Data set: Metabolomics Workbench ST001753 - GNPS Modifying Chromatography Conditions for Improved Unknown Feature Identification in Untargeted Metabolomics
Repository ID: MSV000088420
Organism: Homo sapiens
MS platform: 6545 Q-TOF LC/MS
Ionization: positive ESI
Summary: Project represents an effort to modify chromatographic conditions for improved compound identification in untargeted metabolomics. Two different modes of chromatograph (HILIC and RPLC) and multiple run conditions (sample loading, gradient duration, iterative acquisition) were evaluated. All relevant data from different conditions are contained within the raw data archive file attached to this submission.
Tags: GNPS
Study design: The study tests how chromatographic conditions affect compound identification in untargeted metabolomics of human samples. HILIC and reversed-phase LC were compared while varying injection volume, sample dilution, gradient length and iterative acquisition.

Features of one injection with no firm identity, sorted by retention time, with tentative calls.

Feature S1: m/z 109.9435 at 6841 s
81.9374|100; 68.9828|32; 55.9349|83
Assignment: Reads as inorganic or metal-containing ion.

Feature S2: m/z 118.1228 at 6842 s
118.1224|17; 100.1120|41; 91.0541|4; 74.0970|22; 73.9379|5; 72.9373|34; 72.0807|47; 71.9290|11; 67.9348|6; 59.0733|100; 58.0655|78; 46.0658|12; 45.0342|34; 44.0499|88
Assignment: [M+H]+ of C6H15NO, probably N,N-Diethylethanolamine, CCN(CC)CCO. Likely class: Organonitrogen compounds.
Peak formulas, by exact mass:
- m/z 118.1224 C6H16NO+ precursor
- m/z 100.1120 C6H14N+
- m/z 74.0970 C4H12N+
- m/z 72.0807 C4H10N+
- m/z 58.0655 C3H8N+
- m/z 46.0658 C2H8N+
- m/z 45.0342 C2H5O+
- m/z 44.0499 C2H6N+
Structure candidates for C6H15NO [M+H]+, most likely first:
- N,N-Diethylethanolamine, CCN(CC)CCO 79%
- other 21%

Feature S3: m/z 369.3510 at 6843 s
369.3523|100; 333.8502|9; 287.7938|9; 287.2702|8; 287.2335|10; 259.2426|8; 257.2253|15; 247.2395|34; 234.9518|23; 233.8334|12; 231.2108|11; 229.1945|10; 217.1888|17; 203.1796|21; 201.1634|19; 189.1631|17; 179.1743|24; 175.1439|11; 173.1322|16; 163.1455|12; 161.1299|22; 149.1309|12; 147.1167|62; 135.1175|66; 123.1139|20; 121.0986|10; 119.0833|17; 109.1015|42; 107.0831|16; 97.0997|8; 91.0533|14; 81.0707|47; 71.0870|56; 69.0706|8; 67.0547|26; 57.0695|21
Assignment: The ion is C27H45+.

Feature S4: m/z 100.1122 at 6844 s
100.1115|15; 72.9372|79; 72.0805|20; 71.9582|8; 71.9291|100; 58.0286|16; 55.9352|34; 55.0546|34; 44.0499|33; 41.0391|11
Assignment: Ion C6H14N+, likely [M+H]+ of C6H13N; structure open. Much of the strong signal is not assigned to this ion.

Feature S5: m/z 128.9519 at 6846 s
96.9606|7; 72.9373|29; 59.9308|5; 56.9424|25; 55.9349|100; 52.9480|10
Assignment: Reads as inorganic or metal-containing ion.

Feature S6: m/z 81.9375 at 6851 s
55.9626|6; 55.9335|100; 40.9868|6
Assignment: Reads as inorganic or metal-containing ion. A better scan would help confirm this.

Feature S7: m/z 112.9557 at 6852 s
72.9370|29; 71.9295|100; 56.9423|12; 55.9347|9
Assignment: Reads as inorganic or metal-containing ion.

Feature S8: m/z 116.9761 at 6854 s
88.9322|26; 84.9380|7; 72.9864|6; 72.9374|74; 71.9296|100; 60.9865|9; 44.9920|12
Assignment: Reads as inorganic or metal-containing ion.

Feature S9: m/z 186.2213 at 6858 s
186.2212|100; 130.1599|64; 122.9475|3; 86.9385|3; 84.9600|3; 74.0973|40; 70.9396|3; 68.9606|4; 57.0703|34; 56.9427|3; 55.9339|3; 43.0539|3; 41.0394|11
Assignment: The ion is C12H28N+. A better scan would help confirm this.

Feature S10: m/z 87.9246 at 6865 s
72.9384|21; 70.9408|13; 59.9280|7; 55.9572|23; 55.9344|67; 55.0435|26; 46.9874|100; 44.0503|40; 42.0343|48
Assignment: Reads as inorganic or metal-containing ion.

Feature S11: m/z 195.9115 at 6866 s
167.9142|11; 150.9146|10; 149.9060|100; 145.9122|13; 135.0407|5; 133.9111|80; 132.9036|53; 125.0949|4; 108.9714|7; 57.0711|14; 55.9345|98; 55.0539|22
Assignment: Reads as inorganic or metal-containing ion.

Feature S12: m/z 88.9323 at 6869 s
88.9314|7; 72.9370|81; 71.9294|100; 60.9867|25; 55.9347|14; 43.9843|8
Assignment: Reads as inorganic or metal-containing ion.

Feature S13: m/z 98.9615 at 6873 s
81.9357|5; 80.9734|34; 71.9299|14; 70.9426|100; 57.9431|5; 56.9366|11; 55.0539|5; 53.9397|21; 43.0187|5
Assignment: Reads as inorganic or metal-containing ion.

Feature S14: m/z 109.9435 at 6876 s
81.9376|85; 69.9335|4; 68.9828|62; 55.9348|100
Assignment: Reads as inorganic or metal-containing ion.

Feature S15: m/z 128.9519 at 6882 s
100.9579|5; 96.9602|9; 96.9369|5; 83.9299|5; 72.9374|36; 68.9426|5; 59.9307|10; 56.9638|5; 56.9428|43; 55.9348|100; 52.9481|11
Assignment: Reads as inorganic or metal-containing ion.

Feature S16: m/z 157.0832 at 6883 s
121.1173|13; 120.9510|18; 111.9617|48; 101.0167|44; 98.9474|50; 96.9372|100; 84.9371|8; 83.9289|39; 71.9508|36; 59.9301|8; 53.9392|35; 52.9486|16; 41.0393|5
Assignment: Reads as inorganic or metal-containing ion. A better scan would help confirm this.
